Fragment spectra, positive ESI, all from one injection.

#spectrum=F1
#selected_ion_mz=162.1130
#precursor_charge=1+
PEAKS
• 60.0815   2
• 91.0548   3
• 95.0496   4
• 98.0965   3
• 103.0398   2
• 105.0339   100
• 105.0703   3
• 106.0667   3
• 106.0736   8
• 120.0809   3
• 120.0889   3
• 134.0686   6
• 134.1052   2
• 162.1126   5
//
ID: Tentative composition C7H16NO3+. Some main peaks are unassigned, so the spectrum may be mixed. Retention time: 6.8 min.

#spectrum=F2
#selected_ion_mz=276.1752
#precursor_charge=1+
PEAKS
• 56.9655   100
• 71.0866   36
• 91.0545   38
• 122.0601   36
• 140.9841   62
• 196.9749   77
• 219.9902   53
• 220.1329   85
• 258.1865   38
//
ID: Tentative composition C20H22N+. A better scan would help confirm this. Retention time: 6.9 min.

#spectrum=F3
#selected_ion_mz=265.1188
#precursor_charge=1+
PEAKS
• 55.0550   75 [C4H7+]
• 57.0706   37 [C4H9+]
• 67.0549   69 [C5H7+]
• 69.0706   92 [C5H9+]
• 71.0862   27 [C5H11+]
• 79.0548   47 [C6H7+]
• 81.0705   100 [C6H9+]
• 83.0861   51 [C6H11+]
• 85.0653   27 [C5H9O+]
• 93.0703   86 [C7H9+]
• 95.0496   35 [C6H7O+]
• 95.0859   91 [C7H11+]
• 97.0653   27 [C6H9O+]
• 97.1017   43 [C7H13+]
• 99.0445   57 [C5H7O2+]
• 107.0858   54 [C8H11+]
• 109.0653   30 [C7H9O+]
• 109.1015   43 [C8H13+]
• 121.1013   61 [C9H13+]
• 135.1169   43 [C10H15+]
• 247.1327   36
• 247.2423   52
//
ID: The ion is C13H17N2O4+. A better scan would help confirm this. Retention time: 7.0 min.

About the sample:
Source given for the study: chemicals
Instrument: Q Exactive Plus
Preparation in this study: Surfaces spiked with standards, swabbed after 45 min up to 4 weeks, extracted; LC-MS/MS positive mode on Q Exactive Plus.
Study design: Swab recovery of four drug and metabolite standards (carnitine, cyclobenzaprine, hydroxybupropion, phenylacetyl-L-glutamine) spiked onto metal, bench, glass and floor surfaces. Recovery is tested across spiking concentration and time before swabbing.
Time: 45 min
Material: carnitine
Setting: Floor surface
Dose: 1 uM
Study: Swabbing Project Massive Documents data
Accession: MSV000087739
